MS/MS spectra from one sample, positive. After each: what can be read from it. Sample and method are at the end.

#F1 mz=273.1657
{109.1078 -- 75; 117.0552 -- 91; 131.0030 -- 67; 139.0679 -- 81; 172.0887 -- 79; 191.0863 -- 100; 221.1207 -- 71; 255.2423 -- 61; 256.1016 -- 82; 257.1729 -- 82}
Unassigned. It comes off at 3.0 min.

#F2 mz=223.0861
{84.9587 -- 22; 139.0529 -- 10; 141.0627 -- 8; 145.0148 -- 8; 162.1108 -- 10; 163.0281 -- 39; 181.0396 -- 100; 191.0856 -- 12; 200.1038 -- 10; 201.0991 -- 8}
Reads as metal adduct ion. It comes off at 3.0 min.

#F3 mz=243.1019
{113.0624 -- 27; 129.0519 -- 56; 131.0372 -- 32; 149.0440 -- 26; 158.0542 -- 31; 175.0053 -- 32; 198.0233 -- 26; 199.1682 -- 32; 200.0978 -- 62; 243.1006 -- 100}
Mass differences fit HNCO to 200.0978. It comes off at 3.0 min.

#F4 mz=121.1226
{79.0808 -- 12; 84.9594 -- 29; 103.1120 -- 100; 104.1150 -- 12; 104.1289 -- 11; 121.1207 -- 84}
Mass differences fit H2O to 103.1120. By mass alone: 103.1120 C6H15O+. It comes off at 3.1 min.

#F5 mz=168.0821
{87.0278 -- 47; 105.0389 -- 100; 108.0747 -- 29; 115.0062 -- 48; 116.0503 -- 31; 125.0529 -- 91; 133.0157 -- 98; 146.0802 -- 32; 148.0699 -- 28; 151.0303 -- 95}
No annotation. It comes off at 3.2 min.

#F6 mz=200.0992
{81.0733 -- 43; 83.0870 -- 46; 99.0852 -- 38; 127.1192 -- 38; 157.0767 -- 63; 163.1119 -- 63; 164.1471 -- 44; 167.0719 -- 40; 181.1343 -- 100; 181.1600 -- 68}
No annotation. It comes off at 3.4 min.

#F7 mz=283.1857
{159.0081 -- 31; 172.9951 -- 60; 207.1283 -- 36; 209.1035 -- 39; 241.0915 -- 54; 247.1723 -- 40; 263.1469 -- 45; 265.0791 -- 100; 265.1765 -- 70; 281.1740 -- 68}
Mass differences fit H2O to 265.1765. It comes off at 3.4 min.

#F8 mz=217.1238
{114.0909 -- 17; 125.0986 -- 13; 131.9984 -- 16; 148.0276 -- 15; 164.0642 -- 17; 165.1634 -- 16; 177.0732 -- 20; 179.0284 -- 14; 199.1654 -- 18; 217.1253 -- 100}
Unassigned. It comes off at 3.5 min.

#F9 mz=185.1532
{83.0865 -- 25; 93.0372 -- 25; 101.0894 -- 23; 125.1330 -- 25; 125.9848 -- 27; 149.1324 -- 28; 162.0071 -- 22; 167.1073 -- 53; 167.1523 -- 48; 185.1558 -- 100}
Tentative composition C11H21O2+. Much of the strong signal is not assigned to this ion. It comes off at 3.5 min.

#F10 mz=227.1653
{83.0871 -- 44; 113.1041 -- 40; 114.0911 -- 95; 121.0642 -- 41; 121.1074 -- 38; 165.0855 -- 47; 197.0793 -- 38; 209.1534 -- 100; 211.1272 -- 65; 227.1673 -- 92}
Mass differences fit H2O to 209.1534. By mass alone: 83.0871 C6H11+. It comes off at 3.5 min.

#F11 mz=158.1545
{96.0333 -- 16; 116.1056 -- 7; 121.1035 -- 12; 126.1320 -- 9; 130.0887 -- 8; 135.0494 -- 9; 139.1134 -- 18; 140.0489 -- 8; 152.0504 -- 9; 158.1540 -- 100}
Tentative composition C9H20NO+. This scan alone may not settle the call. It comes off at 3.6 min.

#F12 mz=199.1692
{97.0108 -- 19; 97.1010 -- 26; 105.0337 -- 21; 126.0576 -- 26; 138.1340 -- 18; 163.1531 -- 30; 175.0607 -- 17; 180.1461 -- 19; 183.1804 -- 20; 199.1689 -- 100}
Likely formula C12H22O2 ([M+H]+, ion C12H23O2+). It comes off at 3.6 min.

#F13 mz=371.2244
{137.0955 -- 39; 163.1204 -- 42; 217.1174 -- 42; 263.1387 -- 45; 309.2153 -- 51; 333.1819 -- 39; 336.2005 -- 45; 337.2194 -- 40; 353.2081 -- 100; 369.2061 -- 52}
Unknown. It comes off at 3.7 min.

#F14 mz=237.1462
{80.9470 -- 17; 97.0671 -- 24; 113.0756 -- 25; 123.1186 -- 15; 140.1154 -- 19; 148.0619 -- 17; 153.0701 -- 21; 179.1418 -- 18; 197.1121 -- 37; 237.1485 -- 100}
The ion is C12H22NaO3+. Another ion of the same compound would help confirm this. Much of the strong signal is not assigned to this ion. It comes off at 3.7 min.

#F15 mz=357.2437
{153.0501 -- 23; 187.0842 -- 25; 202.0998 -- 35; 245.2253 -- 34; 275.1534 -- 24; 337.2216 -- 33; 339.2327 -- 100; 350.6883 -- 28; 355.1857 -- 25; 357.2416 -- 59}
Tentative composition C23H33O3+. Much of the strong signal is not assigned to this ion. It comes off at 3.8 min.

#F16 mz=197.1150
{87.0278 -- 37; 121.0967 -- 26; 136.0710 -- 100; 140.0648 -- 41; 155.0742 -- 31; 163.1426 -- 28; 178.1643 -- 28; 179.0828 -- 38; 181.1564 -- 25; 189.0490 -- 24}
No confident match or formula. It comes off at 3.8 min.

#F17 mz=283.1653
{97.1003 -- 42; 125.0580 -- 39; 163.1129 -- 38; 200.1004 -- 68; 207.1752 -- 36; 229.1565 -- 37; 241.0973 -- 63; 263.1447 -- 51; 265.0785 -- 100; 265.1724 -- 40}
By mass alone: 97.1003 C7H13+. It comes off at 3.8 min.

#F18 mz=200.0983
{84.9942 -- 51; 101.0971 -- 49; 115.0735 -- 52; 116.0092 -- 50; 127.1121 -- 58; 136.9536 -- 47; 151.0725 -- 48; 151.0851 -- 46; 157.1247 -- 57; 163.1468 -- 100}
Not annotated. It comes off at 3.9 min.

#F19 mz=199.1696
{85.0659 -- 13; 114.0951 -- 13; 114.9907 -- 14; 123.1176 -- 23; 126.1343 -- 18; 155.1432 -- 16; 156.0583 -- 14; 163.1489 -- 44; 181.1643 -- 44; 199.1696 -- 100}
Tentative composition C12H23O2+. It comes off at 4.0 min.

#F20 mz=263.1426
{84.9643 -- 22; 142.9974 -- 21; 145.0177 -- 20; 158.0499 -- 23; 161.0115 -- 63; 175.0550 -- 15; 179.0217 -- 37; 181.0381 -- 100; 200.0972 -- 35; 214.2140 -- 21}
Unknown. It comes off at 4.0 min.

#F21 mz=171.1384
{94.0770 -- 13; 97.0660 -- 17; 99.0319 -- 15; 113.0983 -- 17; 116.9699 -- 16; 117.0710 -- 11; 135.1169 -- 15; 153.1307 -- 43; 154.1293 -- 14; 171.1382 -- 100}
The ion is C10H19O2+. It comes off at 4.0 min.

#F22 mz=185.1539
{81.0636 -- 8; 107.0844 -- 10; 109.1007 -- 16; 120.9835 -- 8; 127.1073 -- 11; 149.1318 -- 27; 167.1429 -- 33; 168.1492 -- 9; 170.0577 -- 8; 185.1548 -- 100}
Tentatively gamma-Undecalactone, CCCCCCCC1CCC(=O)O1 or a related isomer (C11H20O2, [M+H]+). It comes off at 4.1 min.

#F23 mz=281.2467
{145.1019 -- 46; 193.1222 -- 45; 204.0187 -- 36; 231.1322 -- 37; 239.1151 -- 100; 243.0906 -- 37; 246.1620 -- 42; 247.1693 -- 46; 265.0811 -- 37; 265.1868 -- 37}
Tentative composition C18H33O2+. This scan alone may not settle the call. Much of the strong signal is not assigned to this ion. It comes off at 4.1 min.

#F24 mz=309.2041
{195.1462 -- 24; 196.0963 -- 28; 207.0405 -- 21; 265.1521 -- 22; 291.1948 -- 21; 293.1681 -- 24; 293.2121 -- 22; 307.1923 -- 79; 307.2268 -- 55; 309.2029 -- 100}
Mass differences fit H2O to 291.1948. It comes off at 4.1 min.

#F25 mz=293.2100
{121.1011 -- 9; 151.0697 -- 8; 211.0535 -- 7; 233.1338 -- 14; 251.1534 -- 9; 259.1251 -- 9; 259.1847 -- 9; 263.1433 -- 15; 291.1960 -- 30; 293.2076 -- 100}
Tentative composition C16H30NaO3+. Another ion of the same compound would help confirm this. It comes off at 4.2 min.

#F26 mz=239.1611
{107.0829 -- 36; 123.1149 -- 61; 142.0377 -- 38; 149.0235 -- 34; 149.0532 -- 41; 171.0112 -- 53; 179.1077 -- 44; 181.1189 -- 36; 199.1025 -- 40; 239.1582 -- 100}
No annotation. It comes off at 4.2 min.

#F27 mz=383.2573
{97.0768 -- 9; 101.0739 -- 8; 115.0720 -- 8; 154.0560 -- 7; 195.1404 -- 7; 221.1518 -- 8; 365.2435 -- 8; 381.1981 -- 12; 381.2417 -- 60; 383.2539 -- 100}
Formula candidates: C19H32N6NaO+ (59% of fragment height). By mass alone: 97.0768 C5H9N2+. It comes off at 4.2 min.

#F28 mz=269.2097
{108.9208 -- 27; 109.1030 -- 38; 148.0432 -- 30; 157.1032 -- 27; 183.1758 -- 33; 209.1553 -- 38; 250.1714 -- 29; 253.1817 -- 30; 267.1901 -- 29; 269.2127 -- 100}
Tentative composition C16H29O3+. This scan alone may not settle the call. Much of the strong signal is not assigned to this ion. It comes off at 4.2 min.

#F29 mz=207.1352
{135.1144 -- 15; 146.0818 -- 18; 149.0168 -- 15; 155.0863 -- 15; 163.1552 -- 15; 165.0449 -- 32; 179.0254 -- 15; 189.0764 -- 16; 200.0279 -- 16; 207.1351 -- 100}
The ion is C11H20NaO2+. Another ion of the same compound would help confirm this. Much of the strong signal is not assigned to this ion. It comes off at 4.3 min.

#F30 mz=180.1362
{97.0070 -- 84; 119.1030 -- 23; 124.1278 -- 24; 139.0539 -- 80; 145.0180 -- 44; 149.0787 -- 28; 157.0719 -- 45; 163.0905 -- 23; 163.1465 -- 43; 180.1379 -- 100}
Tentative composition C9H19NNaO+. Another ion of the same compound would help confirm this. Much of the strong signal is not assigned to this ion. It comes off at 4.3 min.

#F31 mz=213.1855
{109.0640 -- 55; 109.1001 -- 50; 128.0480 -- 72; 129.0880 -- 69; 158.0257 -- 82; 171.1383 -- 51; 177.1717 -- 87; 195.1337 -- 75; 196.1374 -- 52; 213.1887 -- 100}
Mass differences fit C3H6 to 171.1383. It comes off at 4.4 min.

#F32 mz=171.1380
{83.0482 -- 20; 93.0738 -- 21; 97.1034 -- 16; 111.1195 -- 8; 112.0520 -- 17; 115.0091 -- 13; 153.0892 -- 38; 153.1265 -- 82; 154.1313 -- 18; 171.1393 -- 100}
Likely formula C10H18O2 ([M+H]+, ion C10H19O2+). It comes off at 4.4 min.

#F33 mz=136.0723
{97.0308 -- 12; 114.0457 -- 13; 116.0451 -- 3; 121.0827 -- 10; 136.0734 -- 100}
Tentative composition C6H11NNaO+. Another ion of the same compound would help confirm this. It comes off at 4.4 min.

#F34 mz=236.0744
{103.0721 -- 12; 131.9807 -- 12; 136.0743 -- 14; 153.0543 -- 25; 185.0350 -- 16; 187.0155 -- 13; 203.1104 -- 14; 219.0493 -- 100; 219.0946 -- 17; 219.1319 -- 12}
Tentative composition C12H14NO2S+. It comes off at 4.4 min.

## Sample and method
Instrument: maXis
Study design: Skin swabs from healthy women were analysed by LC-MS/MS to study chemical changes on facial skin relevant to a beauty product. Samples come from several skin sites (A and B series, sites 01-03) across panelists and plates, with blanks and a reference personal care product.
Method: C18 reverse phase, ESI positive, maXis
Run type: blank
Data set: Shiseido skin samples
Keywords: skin, beauty products
MassIVE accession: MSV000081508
